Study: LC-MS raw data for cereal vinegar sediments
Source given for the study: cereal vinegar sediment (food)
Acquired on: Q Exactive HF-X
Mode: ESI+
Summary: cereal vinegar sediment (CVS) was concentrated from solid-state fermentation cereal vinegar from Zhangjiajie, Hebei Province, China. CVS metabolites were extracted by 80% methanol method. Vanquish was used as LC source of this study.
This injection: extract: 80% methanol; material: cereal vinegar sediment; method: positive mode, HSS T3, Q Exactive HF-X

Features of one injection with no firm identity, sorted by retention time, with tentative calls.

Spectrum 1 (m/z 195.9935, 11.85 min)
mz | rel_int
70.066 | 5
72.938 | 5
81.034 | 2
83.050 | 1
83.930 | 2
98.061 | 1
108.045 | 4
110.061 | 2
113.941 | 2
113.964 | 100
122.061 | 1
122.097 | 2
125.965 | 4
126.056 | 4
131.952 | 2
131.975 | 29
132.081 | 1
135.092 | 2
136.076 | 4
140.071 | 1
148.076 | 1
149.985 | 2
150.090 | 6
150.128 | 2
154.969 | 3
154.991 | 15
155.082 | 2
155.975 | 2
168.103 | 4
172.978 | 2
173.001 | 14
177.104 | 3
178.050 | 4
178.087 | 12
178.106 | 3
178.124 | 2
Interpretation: Likely inorganic or metal-containing ion.

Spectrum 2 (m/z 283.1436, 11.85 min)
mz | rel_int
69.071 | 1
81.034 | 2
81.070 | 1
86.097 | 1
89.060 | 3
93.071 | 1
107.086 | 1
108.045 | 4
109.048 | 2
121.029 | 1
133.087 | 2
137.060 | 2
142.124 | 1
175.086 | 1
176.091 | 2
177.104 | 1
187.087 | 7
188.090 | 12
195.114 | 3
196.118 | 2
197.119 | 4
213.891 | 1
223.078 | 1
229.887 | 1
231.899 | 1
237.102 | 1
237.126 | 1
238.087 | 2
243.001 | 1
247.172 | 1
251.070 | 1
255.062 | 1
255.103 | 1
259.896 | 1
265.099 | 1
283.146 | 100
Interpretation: Tentative composition C17H19N2O2+. This ion alone may not settle the call.

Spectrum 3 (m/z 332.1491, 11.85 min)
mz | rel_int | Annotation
86.097 | 8 | C5H12N+
94.887 | 4 | 
138.092 | 4 | C8H12NO+
162.092 | 4 | C10H12NO+
166.088 | 5 | 
177.053 | 5 | 
188.108 | 6 | C12H14NO+
190.086 | 5 | 
190.123 | 4 | C12H16NO+
195.062 | 14 | 
200.109 | 8 | C13H14NO+
206.119 | 5 | C12H16NO2+
220.098 | 16 | C12H14NO3+
220.133 | 5 | 
223.835 | 4 | 
228.103 | 7 | C14H14NO2+
258.864 | 7 | 
272.094 | 5 | C15H14NO4+
286.145 | 11 | C17H20NO3+
286.182 | 8 | 
308.899 | 5 | 
309.044 | 5 | 
314.139 | 16 | C18H20NO4+
314.216 | 11 | 
332.151 | 100 | C18H22NO5+ precursor
Interpretation: Likely formula C18H21NO5 ([M+H]+, ion C18H22NO5+).
Possible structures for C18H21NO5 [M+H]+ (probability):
- Pretazettine, COC1C=CC23c4cc5c(cc4C(O)OC2CN(C)C3C1)OCO5 0.17
- Tazettine, COC1C=CC23c4cc5c(cc4COC2(O)CN(C)C3C1)OCO5 0.06
- other 0.77

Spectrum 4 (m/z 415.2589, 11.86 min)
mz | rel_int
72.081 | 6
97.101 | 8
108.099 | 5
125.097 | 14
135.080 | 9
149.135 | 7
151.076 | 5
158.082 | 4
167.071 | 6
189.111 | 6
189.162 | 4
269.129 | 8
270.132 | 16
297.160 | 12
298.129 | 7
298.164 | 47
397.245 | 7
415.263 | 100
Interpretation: Small ions: 158.082 C7H12NO3+, 125.097 C8H13O+, 97.101 C7H13+, 72.081 C4H10N+.

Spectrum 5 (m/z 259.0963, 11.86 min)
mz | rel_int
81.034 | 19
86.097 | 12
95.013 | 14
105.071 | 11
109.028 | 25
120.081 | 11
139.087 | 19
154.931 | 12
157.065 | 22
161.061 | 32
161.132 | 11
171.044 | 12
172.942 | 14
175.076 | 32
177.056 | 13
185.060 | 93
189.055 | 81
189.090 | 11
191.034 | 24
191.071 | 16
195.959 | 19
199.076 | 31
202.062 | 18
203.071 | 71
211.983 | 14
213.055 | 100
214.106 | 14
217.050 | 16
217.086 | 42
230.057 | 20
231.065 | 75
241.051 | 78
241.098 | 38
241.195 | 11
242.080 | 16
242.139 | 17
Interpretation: Mass differences fit C2H4 to 231.065, C2H2O to 217.086, C2H6O to 213.055, C2H4O2 to 199.076. Small ions: 120.081 C8H10N+, 105.071 C8H9+, 95.013 C5H3O2+, 86.097 C5H12N+, 81.034 C5H5O+.

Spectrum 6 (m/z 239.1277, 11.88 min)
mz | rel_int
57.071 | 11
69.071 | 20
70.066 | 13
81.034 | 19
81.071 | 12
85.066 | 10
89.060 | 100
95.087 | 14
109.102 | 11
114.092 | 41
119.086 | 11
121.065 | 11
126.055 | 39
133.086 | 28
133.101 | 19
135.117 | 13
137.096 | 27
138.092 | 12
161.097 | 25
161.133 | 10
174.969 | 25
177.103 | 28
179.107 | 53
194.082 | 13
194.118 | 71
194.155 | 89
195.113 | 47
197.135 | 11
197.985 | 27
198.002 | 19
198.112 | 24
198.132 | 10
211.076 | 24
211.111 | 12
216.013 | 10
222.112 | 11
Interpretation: Mass differences fit C2H4O2 to 179.107. Small ions: 161.133 C12H17+, 137.096 C9H13O+, 135.117 C10H15+, 133.086 C6H13O3+, 119.086 C9H11+, 114.092 C6H12NO+, 109.102 C8H13+, 95.087 C7H11+, 89.060 C4H9O2+, 85.066 C5H9O+, 81.071 C6H9+, 81.034 C5H5O+, 70.066 C4H8N+, 69.071 C5H9+, 57.071 C4H9+. Possible markers: 133.086 (polyethylene glycol unit), 89.060 (polyethylene glycol unit).

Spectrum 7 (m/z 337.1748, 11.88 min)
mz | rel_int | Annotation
51.034 | 6 | 
67.055 | 12 | C5H7+
69.035 | 6 | C4H5O+
69.071 | 14 | C5H9+
81.034 | 15 | C5H5O+
81.071 | 25 | C6H9+
83.086 | 8 | C6H11+
86.097 | 18 | C5H12N+
95.050 | 12 | C6H7O+
95.086 | 26 | C7H11+
109.102 | 16 | C8H13+
111.081 | 8 | C7H11O+
119.086 | 11 | C9H11+
121.102 | 13 | C9H13+
123.118 | 14 | C9H15+
133.102 | 7 | C10H13+
135.117 | 9 | C10H15+
149.060 | 9 | C9H9O2+
178.088 | 13 | C10H12NO2+
178.124 | 8 | C11H16NO+
180.103 | 21 | C10H14NO2+
194.119 | 23 | C11H16NO2+
206.082 | 26 | C11H12NO3+
211.051 | 7 | 
229.062 | 14 | 
236.166 | 23 | C14H22NO2+
273.188 | 7 | 
277.094 | 10 | 
291.075 | 9 | 
291.171 | 100 | C16H23N2O3+
295.099 | 7 | 
301.216 | 9 | 
305.083 | 7 | 
319.070 | 13 | 
319.108 | 13 | 
319.231 | 7 | 
Interpretation: Likely formula C17H24N2O5 ([M+H]+, ion C17H25N2O5+).

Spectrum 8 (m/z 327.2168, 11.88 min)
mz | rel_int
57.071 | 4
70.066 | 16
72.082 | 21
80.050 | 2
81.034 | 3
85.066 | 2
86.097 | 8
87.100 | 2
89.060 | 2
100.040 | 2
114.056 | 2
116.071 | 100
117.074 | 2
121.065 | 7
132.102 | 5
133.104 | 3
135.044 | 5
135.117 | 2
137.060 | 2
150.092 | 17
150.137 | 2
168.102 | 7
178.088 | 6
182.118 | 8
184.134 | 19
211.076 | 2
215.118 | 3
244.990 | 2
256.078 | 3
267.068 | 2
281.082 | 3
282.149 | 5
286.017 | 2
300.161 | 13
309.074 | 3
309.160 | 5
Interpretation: Small ions: 150.092 C9H12NO+, 121.065 C8H9O+, 116.071 C5H10NO2+, 86.097 C5H12N+, 72.082 C4H10N+, 70.066 C4H8N+. Possible markers: 70.066 (proline immonium).

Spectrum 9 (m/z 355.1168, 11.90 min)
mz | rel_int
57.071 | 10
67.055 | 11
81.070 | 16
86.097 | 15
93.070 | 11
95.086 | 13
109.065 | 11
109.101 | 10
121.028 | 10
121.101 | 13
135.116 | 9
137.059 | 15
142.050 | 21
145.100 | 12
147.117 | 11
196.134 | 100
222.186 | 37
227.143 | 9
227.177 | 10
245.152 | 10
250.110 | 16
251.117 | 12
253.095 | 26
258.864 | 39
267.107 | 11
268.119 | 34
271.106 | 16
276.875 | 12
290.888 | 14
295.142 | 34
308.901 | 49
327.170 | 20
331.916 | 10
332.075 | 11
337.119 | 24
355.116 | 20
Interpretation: Small ions: 121.101 C9H13+, 109.101 C8H13+, 109.065 C7H9O+, 95.086 C7H11+, 93.070 C7H9+, 86.097 C5H12N+, 81.070 C6H9+, 67.055 C5H7+, 57.071 C4H9+.

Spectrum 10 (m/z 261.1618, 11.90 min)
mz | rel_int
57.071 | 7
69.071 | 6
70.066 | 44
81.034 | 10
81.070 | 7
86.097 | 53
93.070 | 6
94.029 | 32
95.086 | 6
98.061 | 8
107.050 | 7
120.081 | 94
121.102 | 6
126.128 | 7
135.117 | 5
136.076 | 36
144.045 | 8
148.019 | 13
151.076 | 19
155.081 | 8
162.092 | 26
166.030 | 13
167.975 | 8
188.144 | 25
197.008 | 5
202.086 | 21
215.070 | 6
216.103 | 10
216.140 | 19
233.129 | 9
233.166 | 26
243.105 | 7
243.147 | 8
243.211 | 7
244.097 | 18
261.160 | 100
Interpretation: Small ions: 151.076 C9H11O2+, 136.076 C8H10NO+, 135.117 C10H15+, 126.128 C8H16N+, 121.102 C9H13+, 120.081 C8H10N+, 107.050 C7H7O+, 98.061 C5H8NO+, 95.086 C7H11+, 94.029 C5H4NO+, 93.070 C7H9+, 86.097 C5H12N+, 81.070 C6H9+, 81.034 C5H5O+, 70.066 C4H8N+, 69.071 C5H9+, 57.071 C4H9+. Possible markers: 136.076 (tyrosine immonium), 120.081 (phenylalanine immonium), 86.097 (leucine or isoleucine immonium).

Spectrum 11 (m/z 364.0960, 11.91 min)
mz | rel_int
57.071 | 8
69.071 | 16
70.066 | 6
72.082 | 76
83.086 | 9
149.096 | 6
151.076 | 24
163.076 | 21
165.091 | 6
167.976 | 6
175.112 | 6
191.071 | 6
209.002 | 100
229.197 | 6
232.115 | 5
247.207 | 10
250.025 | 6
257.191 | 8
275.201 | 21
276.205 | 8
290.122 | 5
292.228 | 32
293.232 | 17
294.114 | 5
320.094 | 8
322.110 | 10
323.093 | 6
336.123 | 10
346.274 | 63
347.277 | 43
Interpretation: Small ions: 151.076 C9H11O2+, 83.086 C6H11+, 72.082 C4H10N+, 69.071 C5H9+.

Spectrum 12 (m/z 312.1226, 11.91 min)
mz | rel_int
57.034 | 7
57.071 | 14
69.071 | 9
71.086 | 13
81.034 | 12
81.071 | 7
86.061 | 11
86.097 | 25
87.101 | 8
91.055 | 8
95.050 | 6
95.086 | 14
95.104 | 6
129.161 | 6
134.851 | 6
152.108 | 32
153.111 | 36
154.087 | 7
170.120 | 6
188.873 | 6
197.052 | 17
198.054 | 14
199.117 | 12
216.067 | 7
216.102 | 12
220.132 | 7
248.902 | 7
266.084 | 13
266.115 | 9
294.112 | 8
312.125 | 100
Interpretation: The ion is C18H18NO4+. This ion alone may not settle the call.

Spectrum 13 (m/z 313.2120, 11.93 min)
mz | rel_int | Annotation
55.055 | 6 | C4H7+
57.034 | 33 | C3H5O+
57.071 | 100 | C4H9+
67.055 | 11 | C5H7+
69.071 | 27 | C5H9+
71.086 | 73 | C5H11+
81.071 | 32 | C6H9+
83.086 | 27 | C6H11+
85.065 | 6 | C5H9O+
85.102 | 53 | C6H13+
86.097 | 6 | C5H12N+
89.060 | 7 | 
95.086 | 50 | C7H11+
97.102 | 17 | C7H13+
109.029 | 21 | C6H5O2+
109.102 | 23 | C8H13+
112.112 | 7 | C7H14N+
121.065 | 5 | C8H9O+
121.101 | 6 | C9H13+
123.117 | 11 | C9H15+
137.060 | 9 | C8H9O2+
151.039 | 7 | C8H7O3+
151.075 | 9 | C9H11O2+
154.086 | 8 | C8H12NO2+
158.117 | 9 | C8H16NO2+
177.052 | 6 | 
181.134 | 13 | C10H17N2O+
189.092 | 7 | 
200.166 | 20 | C11H22NO2+
239.237 | 6 | 
257.247 | 15 | 
268.098 | 6 | 
271.201 | 9 | 
296.092 | 8 | 
296.131 | 5 | 
313.215 | 41 | C16H29N2O4+ precursor
Interpretation: Tentative composition C16H29N2O4+.

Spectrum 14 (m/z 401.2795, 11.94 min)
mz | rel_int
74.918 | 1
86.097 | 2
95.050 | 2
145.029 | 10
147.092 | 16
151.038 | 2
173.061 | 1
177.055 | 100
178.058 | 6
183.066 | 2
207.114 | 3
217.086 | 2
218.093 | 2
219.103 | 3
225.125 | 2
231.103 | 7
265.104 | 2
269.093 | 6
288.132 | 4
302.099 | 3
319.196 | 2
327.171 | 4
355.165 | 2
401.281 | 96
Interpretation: Tentative formulas, best first: C24H37N2O3+ (52% of fragment height). Small ions: 147.092 C9H11N2+.

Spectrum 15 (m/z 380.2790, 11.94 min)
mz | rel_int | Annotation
78.105 | 4 | 
81.034 | 5 | C5H5O+
86.097 | 5 | C5H12N+
109.029 | 4 | 
177.093 | 4 | C11H13O2+
186.091 | 6 | 
187.095 | 11 | 
188.931 | 4 | 
220.144 | 5 | 
267.137 | 4 | 
298.076 | 4 | 
306.135 | 7 | 
316.265 | 8 | C21H34NO+
320.095 | 5 | 
334.070 | 5 | 
344.258 | 22 | 
362.099 | 7 | 
362.269 | 100 | C22H36NO3+
363.136 | 8 | 
380.280 | 43 | C22H38NO4+ precursor
Interpretation: Likely formula C22H37NO4 ([M+H]+, ion C22H38NO4+).

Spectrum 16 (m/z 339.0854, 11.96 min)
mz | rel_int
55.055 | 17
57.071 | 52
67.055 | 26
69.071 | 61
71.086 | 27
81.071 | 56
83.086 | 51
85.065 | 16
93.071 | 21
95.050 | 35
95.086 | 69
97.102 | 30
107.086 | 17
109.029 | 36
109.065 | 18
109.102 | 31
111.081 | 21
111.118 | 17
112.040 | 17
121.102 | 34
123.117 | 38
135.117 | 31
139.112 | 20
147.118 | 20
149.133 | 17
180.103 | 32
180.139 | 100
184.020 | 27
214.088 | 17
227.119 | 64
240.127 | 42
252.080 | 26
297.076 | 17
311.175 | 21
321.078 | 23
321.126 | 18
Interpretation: Mass differences fit H2O to 321.078, C2H2O to 297.076. Small ions: 135.117 C10H15+, 123.117 C9H15+, 121.102 C9H13+, 112.040 C5H6NO2+, 111.118 C8H15+, 111.081 C7H11O+, 109.102 C8H13+, 109.065 C7H9O+, 109.029 C6H5O2+, 107.086 C8H11+, 97.102 C7H13+, 95.086 C7H11+, 95.050 C6H7O+, 93.071 C7H9+, 85.065 C5H9O+, 83.086 C6H11+, 81.071 C6H9+, 71.086 C5H11+, 69.071 C5H9+, 67.055 C5H7+, 57.071 C4H9+.
